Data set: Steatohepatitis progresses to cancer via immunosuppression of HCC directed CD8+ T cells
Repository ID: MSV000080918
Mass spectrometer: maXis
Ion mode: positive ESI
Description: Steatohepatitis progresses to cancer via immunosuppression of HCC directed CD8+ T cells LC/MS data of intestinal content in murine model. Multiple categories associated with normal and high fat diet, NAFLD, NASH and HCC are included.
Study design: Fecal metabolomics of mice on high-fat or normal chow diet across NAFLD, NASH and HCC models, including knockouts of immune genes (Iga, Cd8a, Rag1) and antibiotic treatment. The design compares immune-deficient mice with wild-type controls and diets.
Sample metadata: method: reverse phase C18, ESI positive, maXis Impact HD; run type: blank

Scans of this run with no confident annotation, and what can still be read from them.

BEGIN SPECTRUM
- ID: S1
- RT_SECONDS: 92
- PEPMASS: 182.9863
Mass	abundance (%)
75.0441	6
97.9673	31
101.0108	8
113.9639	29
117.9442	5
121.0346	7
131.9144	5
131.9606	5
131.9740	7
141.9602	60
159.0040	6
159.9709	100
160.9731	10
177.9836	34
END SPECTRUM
Reads as inorganic or metal-containing ion. Estimated probability 0.80.

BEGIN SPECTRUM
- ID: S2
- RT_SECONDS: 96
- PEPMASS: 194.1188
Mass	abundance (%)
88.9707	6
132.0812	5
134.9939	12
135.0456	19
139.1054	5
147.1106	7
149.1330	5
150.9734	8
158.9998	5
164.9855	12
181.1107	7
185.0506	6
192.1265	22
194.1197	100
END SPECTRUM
Composition C11H16NO2+; not identified further. A better scan would help confirm this.

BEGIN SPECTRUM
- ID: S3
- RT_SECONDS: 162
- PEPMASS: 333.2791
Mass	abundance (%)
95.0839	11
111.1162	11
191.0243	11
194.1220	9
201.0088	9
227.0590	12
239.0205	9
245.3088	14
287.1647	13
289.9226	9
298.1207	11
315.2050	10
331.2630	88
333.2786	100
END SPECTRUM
Composition C20H38NaO2+; not identified further. Another ion of the same compound would help confirm this.

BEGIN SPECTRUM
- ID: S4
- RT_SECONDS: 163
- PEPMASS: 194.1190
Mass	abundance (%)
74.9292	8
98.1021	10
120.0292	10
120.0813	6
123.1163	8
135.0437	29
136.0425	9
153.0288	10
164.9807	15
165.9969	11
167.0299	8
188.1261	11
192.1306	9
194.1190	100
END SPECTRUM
Tentative composition C11H16NO2+. A better scan would help confirm this.

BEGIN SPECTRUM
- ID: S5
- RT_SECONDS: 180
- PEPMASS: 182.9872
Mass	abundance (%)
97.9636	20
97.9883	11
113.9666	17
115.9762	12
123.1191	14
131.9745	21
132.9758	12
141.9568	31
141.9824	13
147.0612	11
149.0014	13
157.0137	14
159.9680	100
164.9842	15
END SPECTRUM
Reads as inorganic or metal-containing ion. A better scan would help confirm this. Estimated probability 0.65.

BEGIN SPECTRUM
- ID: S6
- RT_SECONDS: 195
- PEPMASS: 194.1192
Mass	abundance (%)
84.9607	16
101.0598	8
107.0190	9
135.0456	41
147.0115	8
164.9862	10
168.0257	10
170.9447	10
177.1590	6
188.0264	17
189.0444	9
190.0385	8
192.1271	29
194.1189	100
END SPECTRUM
Tentative composition C11H16NO2+. A better scan would help confirm this.

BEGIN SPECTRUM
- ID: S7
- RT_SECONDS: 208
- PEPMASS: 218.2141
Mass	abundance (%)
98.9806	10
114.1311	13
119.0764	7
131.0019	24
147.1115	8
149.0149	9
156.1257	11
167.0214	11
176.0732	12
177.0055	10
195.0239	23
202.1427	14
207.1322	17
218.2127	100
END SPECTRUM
Tentative composition C12H28NO2+. A better scan would help confirm this. Some main peaks are unassigned, so the spectrum may be mixed.

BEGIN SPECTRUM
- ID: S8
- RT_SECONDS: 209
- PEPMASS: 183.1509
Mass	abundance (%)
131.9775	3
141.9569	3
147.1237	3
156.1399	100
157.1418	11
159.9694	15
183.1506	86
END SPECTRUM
C10H19N2O+; most likely C10H18N2O as [M+H]+. No structure assigned. A better scan would help confirm this. Estimated probability 0.83.
Fragment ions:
  156.1399 C9H18NO+ loss of HCN
  183.1506 C10H19N2O+ precursor

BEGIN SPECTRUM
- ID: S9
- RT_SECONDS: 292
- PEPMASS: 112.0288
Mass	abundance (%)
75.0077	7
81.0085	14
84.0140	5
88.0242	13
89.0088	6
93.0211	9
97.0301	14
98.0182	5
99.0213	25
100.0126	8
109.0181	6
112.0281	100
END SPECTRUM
Formula: undetermined. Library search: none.

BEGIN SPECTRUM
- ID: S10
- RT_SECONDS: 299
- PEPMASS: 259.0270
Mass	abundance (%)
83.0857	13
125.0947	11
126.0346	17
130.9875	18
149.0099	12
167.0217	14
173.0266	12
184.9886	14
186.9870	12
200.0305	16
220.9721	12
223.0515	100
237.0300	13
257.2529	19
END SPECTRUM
Precursor loses HCl to 223.0515, C3H2O3 to 173.0266. Formula candidates: C13H8ClN2O2+ 0.13. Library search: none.

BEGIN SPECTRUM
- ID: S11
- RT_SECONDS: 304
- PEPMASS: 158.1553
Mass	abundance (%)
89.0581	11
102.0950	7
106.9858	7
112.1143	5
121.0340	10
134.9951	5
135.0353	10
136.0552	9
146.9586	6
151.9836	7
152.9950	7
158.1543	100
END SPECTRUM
Tentative composition C9H20NO+. A better scan would help confirm this.

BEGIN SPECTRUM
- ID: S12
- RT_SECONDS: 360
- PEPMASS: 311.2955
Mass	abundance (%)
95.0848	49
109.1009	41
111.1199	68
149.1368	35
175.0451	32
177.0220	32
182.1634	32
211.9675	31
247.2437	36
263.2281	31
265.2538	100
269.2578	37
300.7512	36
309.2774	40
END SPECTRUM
Precursor loses C2H6O to 265.2538. Formula: undetermined. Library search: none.

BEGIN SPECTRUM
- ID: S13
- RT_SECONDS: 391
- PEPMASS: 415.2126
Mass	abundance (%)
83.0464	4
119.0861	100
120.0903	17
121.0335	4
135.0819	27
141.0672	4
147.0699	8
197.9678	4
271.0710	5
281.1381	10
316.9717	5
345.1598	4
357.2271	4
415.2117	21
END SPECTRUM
C24H31O6+; most likely C24H30O6 as [M+H]+. No structure assigned. Estimated probability 0.82.
Fragment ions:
  119.0861 C9H11+
  135.0819 C9H11O+
  281.1381 C15H21O5+ loss of C9H10O
  415.2117 C24H31O6+ precursor

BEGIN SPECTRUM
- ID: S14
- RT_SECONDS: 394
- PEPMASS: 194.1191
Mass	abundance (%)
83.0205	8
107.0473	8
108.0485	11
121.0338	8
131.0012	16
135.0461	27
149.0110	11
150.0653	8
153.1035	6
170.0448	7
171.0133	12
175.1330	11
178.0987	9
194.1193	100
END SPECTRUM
Tentative composition C11H16NO2+. A better scan would help confirm this.

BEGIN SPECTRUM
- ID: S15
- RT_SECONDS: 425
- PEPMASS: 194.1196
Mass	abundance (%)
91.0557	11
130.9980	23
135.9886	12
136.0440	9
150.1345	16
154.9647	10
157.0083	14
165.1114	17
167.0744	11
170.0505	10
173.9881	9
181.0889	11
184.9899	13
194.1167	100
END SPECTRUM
Tentative composition C11H16NO2+. A better scan would help confirm this.

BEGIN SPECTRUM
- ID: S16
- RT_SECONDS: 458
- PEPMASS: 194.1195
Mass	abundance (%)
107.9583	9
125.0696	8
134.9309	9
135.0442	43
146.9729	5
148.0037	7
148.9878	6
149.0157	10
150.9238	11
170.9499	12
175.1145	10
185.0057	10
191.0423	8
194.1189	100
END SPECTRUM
Composition C11H16NO2+; not identified further. A better scan would help confirm this.

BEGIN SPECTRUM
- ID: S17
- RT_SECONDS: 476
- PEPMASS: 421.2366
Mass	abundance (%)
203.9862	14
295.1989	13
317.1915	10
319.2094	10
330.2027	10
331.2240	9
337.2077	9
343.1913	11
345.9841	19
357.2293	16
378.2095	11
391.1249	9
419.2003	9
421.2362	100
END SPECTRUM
Tentative composition C18H39NaO7P+. A better scan would help confirm this.

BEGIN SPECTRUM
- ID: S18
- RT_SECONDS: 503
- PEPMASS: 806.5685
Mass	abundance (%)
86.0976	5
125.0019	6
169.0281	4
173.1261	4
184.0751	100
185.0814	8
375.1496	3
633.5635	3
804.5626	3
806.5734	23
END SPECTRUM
C46H81NO8P+; most likely C46H80NO8P as [M+H]+. No structure assigned. Class: Glycerophospholipids. Estimated probability 0.92.
Fragment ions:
  86.0976 C5H12N+
  806.5734 C46H81NO8P+ precursor

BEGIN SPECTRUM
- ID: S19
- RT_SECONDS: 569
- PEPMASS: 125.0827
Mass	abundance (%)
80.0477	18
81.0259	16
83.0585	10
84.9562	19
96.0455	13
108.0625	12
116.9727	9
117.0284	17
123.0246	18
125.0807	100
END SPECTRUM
Tentative composition C5H9N4+. A better scan would help confirm this.

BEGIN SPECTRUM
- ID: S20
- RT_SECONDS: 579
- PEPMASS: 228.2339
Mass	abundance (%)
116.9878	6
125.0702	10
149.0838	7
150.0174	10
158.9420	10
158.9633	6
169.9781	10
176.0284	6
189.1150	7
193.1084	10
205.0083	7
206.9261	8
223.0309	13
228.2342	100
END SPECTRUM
Tentative composition C14H30NO+. A better scan would help confirm this.

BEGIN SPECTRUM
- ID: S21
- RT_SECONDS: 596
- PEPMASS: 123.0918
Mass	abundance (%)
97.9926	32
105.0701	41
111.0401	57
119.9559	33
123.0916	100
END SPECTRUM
Tentative composition C7H11N2+.

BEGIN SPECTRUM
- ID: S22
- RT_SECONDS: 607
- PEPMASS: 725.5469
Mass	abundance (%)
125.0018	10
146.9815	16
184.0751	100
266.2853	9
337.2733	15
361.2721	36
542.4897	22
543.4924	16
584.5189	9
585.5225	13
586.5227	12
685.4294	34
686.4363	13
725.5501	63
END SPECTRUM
Formula: undetermined. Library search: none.

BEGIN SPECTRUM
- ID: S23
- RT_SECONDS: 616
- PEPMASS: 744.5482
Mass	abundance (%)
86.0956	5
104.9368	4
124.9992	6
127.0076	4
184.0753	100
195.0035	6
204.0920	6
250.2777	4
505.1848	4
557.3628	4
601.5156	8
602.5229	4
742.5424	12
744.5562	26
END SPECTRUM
C41H79NO8P+; most likely C41H78NO8P as [M+H]+. No structure assigned. Class: Glycerophospholipids. Estimated probability 0.75.
Fragment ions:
  86.0956 C5H12N+
  124.9992 C2H6O4P+
  195.0035 C5H8O6P+
  602.5229 C35H73NO4P+ loss of C6H6O4
  744.5562 C41H79NO8P+ precursor

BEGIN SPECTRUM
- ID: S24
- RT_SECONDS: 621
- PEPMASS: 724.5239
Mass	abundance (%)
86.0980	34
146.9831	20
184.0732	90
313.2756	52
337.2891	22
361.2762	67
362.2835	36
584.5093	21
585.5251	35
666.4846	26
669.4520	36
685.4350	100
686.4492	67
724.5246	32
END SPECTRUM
Tentative composition C41H75NO7P+. Class: Glycerophospholipids. A better scan would help confirm this. Estimated probability 0.76.
Fragment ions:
  86.0980 C5H12N+
  146.9831 C4H4O4P+
  184.0732 C5H15NO4P+
  313.2756 C19H37O3+
  585.5251 C39H69O3+ loss of C2H6NO4P
  666.4846 C38H69NO6P+ loss of C3H6O
  724.5246 C41H75NO7P+ precursor

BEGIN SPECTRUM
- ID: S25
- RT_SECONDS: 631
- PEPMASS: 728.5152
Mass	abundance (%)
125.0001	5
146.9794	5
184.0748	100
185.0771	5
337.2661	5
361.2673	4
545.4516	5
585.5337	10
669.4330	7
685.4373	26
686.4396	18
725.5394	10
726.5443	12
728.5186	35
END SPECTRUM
Tentative composition C38H76NNaO8P+. Class: Glycerophospholipids. Estimated probability 0.78.
Fragment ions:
  585.5337 C36H74O3P+ loss of C2H2NNaO5
  728.5186 C38H76NNaO8P+ precursor

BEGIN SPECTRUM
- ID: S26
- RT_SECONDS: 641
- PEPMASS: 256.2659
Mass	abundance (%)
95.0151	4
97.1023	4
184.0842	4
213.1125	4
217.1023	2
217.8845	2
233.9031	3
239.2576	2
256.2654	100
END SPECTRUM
Tentative composition C16H34NO+. A better scan would help confirm this.

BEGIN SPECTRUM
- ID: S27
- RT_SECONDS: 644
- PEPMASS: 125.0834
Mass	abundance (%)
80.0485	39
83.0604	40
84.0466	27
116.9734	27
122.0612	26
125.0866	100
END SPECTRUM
Tentative composition C5H9N4+. A better scan would help confirm this.

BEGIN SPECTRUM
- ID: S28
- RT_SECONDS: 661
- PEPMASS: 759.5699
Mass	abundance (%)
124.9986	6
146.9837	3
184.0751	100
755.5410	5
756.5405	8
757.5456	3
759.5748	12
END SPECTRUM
Likely the lipid PC 34:2 (C42H80NO8P, [M+H]+). What was isolated is the M+1 isotope of that ion. Estimated probability 0.86.

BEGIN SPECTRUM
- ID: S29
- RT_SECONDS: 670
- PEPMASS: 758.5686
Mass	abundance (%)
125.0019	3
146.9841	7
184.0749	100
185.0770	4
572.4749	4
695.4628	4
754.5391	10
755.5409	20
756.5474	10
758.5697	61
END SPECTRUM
A weak lead: PC 34:2, C42H80NO8P, [M+H]+. Estimated probability 0.51.
Fragment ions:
  146.9841 C4H4O4P+
  758.5697 C42H81NO8P+ precursor
